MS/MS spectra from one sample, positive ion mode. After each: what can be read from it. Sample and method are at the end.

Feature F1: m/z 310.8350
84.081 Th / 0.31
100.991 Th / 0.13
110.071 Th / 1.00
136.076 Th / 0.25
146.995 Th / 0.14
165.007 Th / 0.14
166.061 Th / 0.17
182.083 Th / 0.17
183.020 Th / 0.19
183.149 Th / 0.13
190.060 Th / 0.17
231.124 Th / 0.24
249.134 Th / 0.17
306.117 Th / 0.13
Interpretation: By mass alone: 110.071 C5H8N3+, 84.081 C5H10N+. Possible markers: 110.071 (histidine immonium), 84.081 (lysine or pipecolate immonium). RT 0.3 min.

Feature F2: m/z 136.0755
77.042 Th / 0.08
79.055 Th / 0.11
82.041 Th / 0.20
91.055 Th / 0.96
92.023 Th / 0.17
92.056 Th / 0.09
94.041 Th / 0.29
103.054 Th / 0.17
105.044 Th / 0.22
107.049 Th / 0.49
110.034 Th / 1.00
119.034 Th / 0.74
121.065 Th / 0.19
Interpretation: Best ion formula, uncertain: C8H10NO+. This scan alone may not settle the call. RT 0.4 min.

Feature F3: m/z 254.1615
70.066 Th / 0.02
98.060 Th / 0.06 "C5H8NO+"
122.095 Th / 0.01
125.071 Th / 0.19 "C6H9N2O+"
126.069 Th / 0.01
137.047 Th / 0.01
153.066 Th / 0.01
154.073 Th / 0.02
167.117 Th / 0.25 "C9H15N2O+"
168.122 Th / 0.02
194.129 Th / 0.05 "C10H16N3O+"
195.113 Th / 1.00 "C10H15N2O2+"
196.115 Th / 0.07
254.161 Th / 0.08 "C11H20N5O2+ precursor"
Interpretation: Tentatively Verpacamide A, NC(N)=NCCCC1NC(=O)C2CCCN2C1=O or a related isomer (C11H19N5O2, [M+H]+). Likely class: Carboxylic acids and derivatives. RT 0.4 min.
Ranked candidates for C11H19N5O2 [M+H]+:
- Verpacamide A, NC(N)=NCCCC1NC(=O)C2CCCN2C1=O (0.68)
- something else (0.32)

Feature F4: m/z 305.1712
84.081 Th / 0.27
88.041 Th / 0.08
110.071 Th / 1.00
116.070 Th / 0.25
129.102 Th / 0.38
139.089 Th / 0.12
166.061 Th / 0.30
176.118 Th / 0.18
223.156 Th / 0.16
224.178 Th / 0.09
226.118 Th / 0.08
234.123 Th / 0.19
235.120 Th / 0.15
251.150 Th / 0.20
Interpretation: By mass alone: 129.102 C6H13N2O+, 116.070 C5H10NO2+, 84.081 C5H10N+. Possible markers: 84.081 (lysine or pipecolate immonium). RT 0.5 min.

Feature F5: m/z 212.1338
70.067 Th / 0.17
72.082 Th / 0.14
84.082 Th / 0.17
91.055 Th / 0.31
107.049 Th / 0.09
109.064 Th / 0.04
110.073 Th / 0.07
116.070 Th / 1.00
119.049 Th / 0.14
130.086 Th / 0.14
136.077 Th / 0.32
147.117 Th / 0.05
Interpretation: Unknown. RT 0.5 min.

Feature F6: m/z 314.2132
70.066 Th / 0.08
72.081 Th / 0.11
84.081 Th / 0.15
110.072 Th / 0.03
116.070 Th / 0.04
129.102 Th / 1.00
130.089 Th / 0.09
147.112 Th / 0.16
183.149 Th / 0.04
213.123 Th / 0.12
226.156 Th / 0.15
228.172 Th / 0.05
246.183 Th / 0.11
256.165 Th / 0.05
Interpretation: By mass alone: 84.081 C5H10N+, 72.081 C4H10N+, 70.066 C4H8N+. RT 0.6 min.

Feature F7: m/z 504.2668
72.082 Th / 0.16 "C4H10N+"
102.056 Th / 0.13 "C4H8NO2+"
120.067 Th / 0.13
159.077 Th / 0.41 "C6H11N2O3+"
171.149 Th / 1.00 "C9H19N2O+"
172.151 Th / 0.14
187.071 Th / 0.47 "C7H11N2O4+"
199.145 Th / 0.50 "C10H19N2O2+"
231.096 Th / 0.23 "C7H13N5O4+•"
256.165 Th / 0.25 "C12H22N3O3+"
286.138 Th / 0.16 "C12H20N3O5+"
288.119 Th / 0.34 "C11H18N3O6+"
306.130 Th / 0.13
385.208 Th / 0.13 "C17H29N4O6+"
Interpretation: Ion C21H38N5O9+, likely [M+H]+ of C21H37N5O9; structure open. RT 0.6 min.
Ranked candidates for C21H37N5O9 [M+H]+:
- CC(C)C(N)C(=O)NC(C(=O)NCC(=O)NC(CCC(=O)O)C(=O)NC(C(=O)O)C(C)O)C(C)C (in silico) (0.12)
- something else (0.88)

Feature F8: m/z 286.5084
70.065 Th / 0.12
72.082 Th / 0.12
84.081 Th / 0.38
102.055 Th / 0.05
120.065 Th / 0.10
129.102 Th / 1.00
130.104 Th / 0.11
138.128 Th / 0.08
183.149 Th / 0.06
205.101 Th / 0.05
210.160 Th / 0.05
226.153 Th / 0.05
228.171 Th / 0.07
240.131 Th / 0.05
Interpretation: By mass alone: 84.081 C5H10N+, 70.065 C4H8N+. Possible markers: 84.081 (lysine or pipecolate immonium). RT 0.9 min.

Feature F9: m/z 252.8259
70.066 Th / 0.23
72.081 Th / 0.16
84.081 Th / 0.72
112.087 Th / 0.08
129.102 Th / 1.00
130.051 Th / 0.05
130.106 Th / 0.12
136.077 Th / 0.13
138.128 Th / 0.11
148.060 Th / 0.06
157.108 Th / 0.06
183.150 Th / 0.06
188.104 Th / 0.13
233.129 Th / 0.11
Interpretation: No annotation. RT 0.9 min.

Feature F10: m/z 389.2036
84.045 Th / 0.41 "C4H6NO+"
86.097 Th / 0.13 "C5H12N+"
102.055 Th / 0.33 "C4H8NO2+"
129.066 Th / 1.00 "C5H9N2O2+"
132.102 Th / 0.30 "C6H14NO2+"
147.078 Th / 0.22
167.082 Th / 0.12 "C8H11N2O2+"
195.077 Th / 0.19 "C9H11N2O3+"
197.129 Th / 0.34 "C10H17N2O2+"
212.103 Th / 0.23 "C9H14N3O3+"
240.097 Th / 0.18 "C10H14N3O4+"
241.082 Th / 0.09 "C10H13N2O5+"
242.148 Th / 0.21 "C11H20N3O3+"
243.133 Th / 0.49 "C11H19N2O4+"
Interpretation: Tentatively Glu-Gln-Leu, CC(C)CC(NC(=O)C(CCC(N)=O)NC(=O)C(N)CCC(=O)O)C(=O)O or a related isomer (C16H28N4O7, [M+H]+). RT 1.0 min.
Ranked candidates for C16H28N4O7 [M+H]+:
- Glu-Gln-Leu, CC(C)CC(NC(=O)C(CCC(N)=O)NC(=O)C(N)CCC(=O)O)C(=O)O (0.24)
- Glu-Gln-Ile, CCC(C)C(NC(=O)C(CCC(N)=O)NC(=O)C(N)CCC(=O)O)C(=O)O (0.06)
- Gln-Glu-Leu, CC(C)CC(NC(=O)C(CCC(=O)O)NC(=O)C(N)CCC(N)=O)C(=O)O (0.03)
- something else (0.67)

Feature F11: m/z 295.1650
86.097 Th / 1.00 "C5H12N+"
87.099 Th / 0.06
91.053 Th / 0.05 "C7H7+"
119.049 Th / 0.10 "C8H7O+"
123.044 Th / 0.08 "C7H7O2+"
136.075 Th / 0.61 "C8H10NO+"
147.048 Th / 0.06
164.094 Th / 0.08
165.056 Th / 0.31 "C12H7N+•"
166.058 Th / 0.10
182.081 Th / 0.19 "C9H12NO3+"
Interpretation: Tentatively H-Leu-Tyr-OH, CC(C)CC(N)C(=O)NC(Cc1ccc(O)cc1)C(=O)O or a related isomer (C15H22N2O4, [M+H]+). Likely class: Carboxylic acids and derivatives. RT 1.0 min.
Ranked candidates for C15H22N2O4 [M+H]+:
- H-Leu-Tyr-OH, CC(C)CC(N)C(=O)NC(Cc1ccc(O)cc1)C(=O)O (0.57)
- Ile-Tyr, CCC(C)C(N)C(=O)NC(Cc1ccc(O)cc1)C(=O)O (0.09)
- something else (0.34)

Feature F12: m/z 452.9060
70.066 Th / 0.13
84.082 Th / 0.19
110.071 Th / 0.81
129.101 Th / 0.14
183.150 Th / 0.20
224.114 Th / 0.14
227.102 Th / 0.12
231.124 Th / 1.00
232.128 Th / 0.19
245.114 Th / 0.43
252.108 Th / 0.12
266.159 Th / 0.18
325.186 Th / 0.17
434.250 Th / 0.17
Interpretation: By mass alone: 84.082 C5H10N+. Possible markers: 84.082 (lysine or pipecolate immonium). RT 1.4 min.

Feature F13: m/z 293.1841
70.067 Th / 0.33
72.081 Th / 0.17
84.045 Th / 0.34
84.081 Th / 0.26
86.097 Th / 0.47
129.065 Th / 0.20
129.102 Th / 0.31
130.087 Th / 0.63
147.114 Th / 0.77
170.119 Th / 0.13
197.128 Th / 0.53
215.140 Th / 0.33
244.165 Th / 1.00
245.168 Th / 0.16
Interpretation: By mass alone: 130.087 C6H12NO2+, 86.097 C5H12N+, 84.081 C5H10N+, 84.045 C4H6NO+, 72.081 C4H10N+. Possible markers: 86.097 (leucine or isoleucine immonium), 84.081 (lysine or pipecolate immonium), 84.045 (glutamate or glutamine fragment). RT 1.5 min.

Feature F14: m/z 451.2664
110.071 Th / 0.55 "C5H8N3+"
112.086 Th / 0.15 "C5H10N3+"
136.076 Th / 0.16 "C8H10NO+"
231.124 Th / 1.00 "C12H15N4O+"
232.128 Th / 0.15
233.129 Th / 0.15
245.113 Th / 0.47
266.159 Th / 0.15
275.149 Th / 0.26 "C14H19N4O2+"
321.157 Th / 0.17
325.189 Th / 0.20
338.183 Th / 0.45 "C15H24N5O4+"
434.244 Th / 0.30
451.268 Th / 0.84 "C21H35N6O5+ precursor"
Interpretation: Tentatively Arg-Tyr-Ile, CCC(C)C(NC(=O)C(Cc1ccc(O)cc1)NC(=O)C(N)CCCN=C(N)N)C(=O)O or a related isomer (C21H34N6O5, [M+H]+). This scan alone may not settle the call. RT 1.5 min.

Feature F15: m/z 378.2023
72.083 Th / 0.03
91.053 Th / 0.01
116.071 Th / 0.26 "C5H10NO2+"
119.049 Th / 0.04
136.076 Th / 1.00 "C8H10NO+"
137.079 Th / 0.11
235.145 Th / 0.17 "C13H19N2O2+"
236.149 Th / 0.03
263.140 Th / 0.01
279.133 Th / 0.05 "C14H19N2O4+"
Interpretation: Likely Tyr-Val-Pro, CC(C)C(NC(=O)C(N)Cc1ccc(O)cc1)C(=O)N1CCCC1C(=O)O or a close isomer (C19H27N3O5, [M+H]+). RT 1.6 min.
Ranked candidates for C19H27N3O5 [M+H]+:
- Tyr-Val-Pro, CC(C)C(NC(=O)C(N)Cc1ccc(O)cc1)C(=O)N1CCCC1C(=O)O (0.79)
- something else (0.21)

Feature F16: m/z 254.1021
91.057 Th / 0.04
95.049 Th / 0.04 "C6H7O+"
119.049 Th / 0.28 "C8H7O+"
123.045 Th / 0.20 "C7H7O2+"
136.075 Th / 1.00 "C8H10NO+"
137.080 Th / 0.08
147.044 Th / 0.07 "C9H7O2+"
165.052 Th / 0.07
Interpretation: [M+H]+ of C12H15NO5; best candidate, uncertain: N-Lactoyl-tyrosine (N-Lac-Tyr), CC(O)C(=O)NC(Cc1ccc(O)cc1)C(=O)O. RT 1.7 min.
Ranked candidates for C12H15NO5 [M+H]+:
- N-Lactoyl-tyrosine (N-Lac-Tyr), CC(O)C(=O)NC(Cc1ccc(O)cc1)C(=O)O (0.67)
- something else (0.33)

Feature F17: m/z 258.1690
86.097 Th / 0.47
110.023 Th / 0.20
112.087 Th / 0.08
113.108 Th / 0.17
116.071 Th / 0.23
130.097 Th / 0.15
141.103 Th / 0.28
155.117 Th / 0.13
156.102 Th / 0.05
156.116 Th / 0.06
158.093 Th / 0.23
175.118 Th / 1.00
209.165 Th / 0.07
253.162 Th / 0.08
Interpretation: Best ion formula, uncertain: C13H24NO4+. This spectrum alone may not be enough to confirm it. Some main peaks are unassigned, so the spectrum may be mixed. RT 2.0 min.

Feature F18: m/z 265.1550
70.067 Th / 0.02
72.081 Th / 0.29 "C4H10N+"
93.069 Th / 0.01
103.055 Th / 0.07
107.049 Th / 0.01
116.071 Th / 0.06 "C5H10NO2+"
120.081 Th / 1.00 "C8H10N+"
121.083 Th / 0.06
131.051 Th / 0.03
149.057 Th / 0.04
166.087 Th / 0.12 "C9H12NO2+"
167.087 Th / 0.01
Interpretation: Ion C14H21N2O3+, likely [M+H]+ of C14H20N2O3; structure open. Likely class: Carboxylic acids and derivatives. RT 2.1 min.
Ranked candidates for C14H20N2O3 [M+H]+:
- Valylphenylalanine, CC(C)C(N)C(=O)NC(Cc1ccccc1)C(=O)O (0.10)
- something else (0.90)

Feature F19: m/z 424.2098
84.046 Th / 0.07
86.096 Th / 0.32 "C5H12N+"
102.056 Th / 0.15
123.046 Th / 0.06
129.065 Th / 0.25 "C5H9N2O2+"
136.076 Th / 0.51 "C8H10NO+"
165.055 Th / 0.32 "C9H9O3+"
166.058 Th / 0.05
170.118 Th / 0.15 "C9H16NO2+"
182.081 Th / 0.27 "C9H12NO3+"
197.128 Th / 0.52 "C10H17N2O2+"
198.134 Th / 0.06
215.139 Th / 1.00 "C10H19N2O3+"
216.141 Th / 0.17
Interpretation: Tentatively Glu-Leu-Tyr, CC(C)CC(NC(=O)C(N)CCC(=O)O)C(=O)NC(Cc1ccc(O)cc1)C(=O)O or a related isomer (C20H29N3O7, [M+H]+). Likely class: Polypeptides. RT 2.5 min.
Ranked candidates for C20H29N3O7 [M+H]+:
- Glu-Leu-Tyr, CC(C)CC(NC(=O)C(N)CCC(=O)O)C(=O)NC(Cc1ccc(O)cc1)C(=O)O (0.08)
- Glu-Ile-Tyr, CCC(C)C(NC(=O)C(N)CCC(=O)O)C(=O)NC(Cc1ccc(O)cc1)C(=O)O (0.05)
- something else (0.87)

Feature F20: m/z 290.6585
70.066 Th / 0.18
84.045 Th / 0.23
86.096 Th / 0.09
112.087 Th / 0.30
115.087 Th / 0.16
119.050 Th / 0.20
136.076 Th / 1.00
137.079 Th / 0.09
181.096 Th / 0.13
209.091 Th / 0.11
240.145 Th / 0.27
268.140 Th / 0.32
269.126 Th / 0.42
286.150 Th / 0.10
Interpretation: By mass alone: 86.096 C5H12N+, 84.045 C4H6NO+, 70.066 C4H8N+. Possible markers: 84.045 (glutamate or glutamine fragment), 70.066 (proline immonium). RT 2.7 min.

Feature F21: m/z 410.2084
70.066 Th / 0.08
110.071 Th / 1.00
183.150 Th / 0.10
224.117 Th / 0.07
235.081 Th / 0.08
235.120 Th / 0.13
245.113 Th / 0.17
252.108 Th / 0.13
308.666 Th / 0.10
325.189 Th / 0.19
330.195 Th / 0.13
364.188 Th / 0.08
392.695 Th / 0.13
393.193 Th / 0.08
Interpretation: No confident match or formula. RT 2.8 min.

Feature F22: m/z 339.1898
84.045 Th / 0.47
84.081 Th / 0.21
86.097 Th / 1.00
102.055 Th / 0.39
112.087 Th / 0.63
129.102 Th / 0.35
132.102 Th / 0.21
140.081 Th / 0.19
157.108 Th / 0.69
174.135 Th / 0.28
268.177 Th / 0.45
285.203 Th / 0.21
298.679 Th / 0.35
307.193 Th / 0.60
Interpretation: By mass alone: 132.102 C6H14NO2+, 102.055 C4H8NO2+, 86.097 C5H12N+, 84.081 C5H10N+, 84.045 C4H6NO+. Possible markers: 86.097 (leucine or isoleucine immonium), 84.081 (lysine or pipecolate immonium), 84.045 (glutamate or glutamine fragment). RT 2.8 min.

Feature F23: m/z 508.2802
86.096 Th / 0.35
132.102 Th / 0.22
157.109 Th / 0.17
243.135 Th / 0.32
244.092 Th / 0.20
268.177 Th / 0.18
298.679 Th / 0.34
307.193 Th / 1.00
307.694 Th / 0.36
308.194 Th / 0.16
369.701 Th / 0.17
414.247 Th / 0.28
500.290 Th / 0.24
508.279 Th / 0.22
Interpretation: By mass alone: 132.102 C6H14NO2+, 86.096 C5H12N+. Possible markers: 86.096 (leucine or isoleucine immonium). RT 2.8 min.

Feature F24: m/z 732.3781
171.149 Th / 0.69 "C9H19N2O+"
187.071 Th / 0.35
199.144 Th / 0.69 "C10H19N2O2+"
201.124 Th / 0.36 "C9H17N2O3+"
256.166 Th / 0.38 "C12H22N3O3+"
270.108 Th / 0.45
288.119 Th / 0.77
369.177 Th / 0.70
385.209 Th / 0.44 "C17H29N4O6+"
387.187 Th / 0.61
468.246 Th / 0.58
486.256 Th / 0.71
585.323 Th / 0.40
732.376 Th / 1.00 "C31H54N7O13+ precursor"
Interpretation: Ion C31H54N7O13+, likely [M+H]+ of C31H53N7O13; structure open. RT 2.8 min.
Ranked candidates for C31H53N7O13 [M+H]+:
- CC(C)C(N)C(=O)NC(C(=O)NCC(=O)NC(CCC(=O)O)C(=O)NC(C(=O)NC(C(=O)NC(CCC(=O)O)C(=O)O)C(C)C)C(C)O)C(C)C (in silico) (0.17)
- something else (0.83)

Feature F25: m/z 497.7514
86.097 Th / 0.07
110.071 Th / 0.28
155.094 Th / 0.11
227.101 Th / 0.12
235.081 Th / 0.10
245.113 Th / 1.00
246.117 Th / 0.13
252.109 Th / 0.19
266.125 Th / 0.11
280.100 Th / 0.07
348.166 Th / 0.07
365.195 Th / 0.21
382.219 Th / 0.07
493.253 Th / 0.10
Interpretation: By mass alone: 86.097 C5H12N+. RT 2.9 min.

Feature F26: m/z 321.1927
70.066 Th / 0.15 "C4H8N+"
84.046 Th / 0.13
84.081 Th / 0.40 "C5H10N+"
86.097 Th / 0.14 "C5H12N+"
110.071 Th / 1.00 "C5H8N3+"
120.080 Th / 0.14 "C8H10N+"
155.118 Th / 0.15 "C8H15N2O+"
166.061 Th / 0.38 "C7H8N3O2+"
175.120 Th / 0.44 "C6H15N4O2+"
183.114 Th / 0.16
223.156 Th / 0.15 "C11H19N4O+"
234.125 Th / 0.16
263.139 Th / 0.25 "C14H19N2O3+"
288.203 Th / 0.27
Interpretation: Best ion formula, uncertain: C16H25N4O3+. This scan alone may not settle the call. RT 2.9 min.
Ranked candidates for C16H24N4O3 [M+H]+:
- CN=C(N)NCCCCNC(=O)C=Cc1ccc(O)c(OC)c1 (in silico) (0.13)
- something else (0.87)

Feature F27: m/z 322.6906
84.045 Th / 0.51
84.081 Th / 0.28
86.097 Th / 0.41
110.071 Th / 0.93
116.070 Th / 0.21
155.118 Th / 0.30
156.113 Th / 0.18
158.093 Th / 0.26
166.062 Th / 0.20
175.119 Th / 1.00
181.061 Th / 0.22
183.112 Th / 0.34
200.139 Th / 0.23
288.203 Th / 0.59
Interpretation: By mass alone: 116.070 C5H10NO2+, 86.097 C5H12N+, 84.081 C5H10N+, 84.045 C4H6NO+. Possible markers: 86.097 (leucine or isoleucine immonium), 84.081 (lysine or pipecolate immonium), 84.045 (glutamate or glutamine fragment). RT 2.9 min.

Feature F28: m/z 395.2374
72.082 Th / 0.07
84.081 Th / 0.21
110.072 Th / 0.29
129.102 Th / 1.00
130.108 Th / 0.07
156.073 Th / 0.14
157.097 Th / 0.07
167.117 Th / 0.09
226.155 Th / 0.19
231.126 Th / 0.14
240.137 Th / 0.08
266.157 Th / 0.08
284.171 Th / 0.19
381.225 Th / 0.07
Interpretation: By mass alone: 84.081 C5H10N+. Possible markers: 84.081 (lysine or pipecolate immonium). RT 2.9 min.

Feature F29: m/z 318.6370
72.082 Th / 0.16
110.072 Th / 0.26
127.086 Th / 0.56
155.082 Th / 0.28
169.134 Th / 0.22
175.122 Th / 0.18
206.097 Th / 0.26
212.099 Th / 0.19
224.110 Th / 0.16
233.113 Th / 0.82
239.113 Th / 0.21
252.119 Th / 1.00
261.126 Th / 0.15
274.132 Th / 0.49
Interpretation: By mass alone: 72.082 C4H10N+. RT 3.1 min.

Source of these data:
Source given for the study: food metagenome
Acquired on: maXis
Study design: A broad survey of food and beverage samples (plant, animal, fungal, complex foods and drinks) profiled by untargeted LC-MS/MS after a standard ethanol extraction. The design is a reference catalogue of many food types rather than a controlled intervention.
This injection: material: Cheese_sheep_hard; setting: solid material, frozen; extract: ethanol-water (19:1); method: C18 reverse phase UHPLC, ESI positive, Bruker maXis impact HD
Data set: GFOP - Food - Beverage - Data set 1
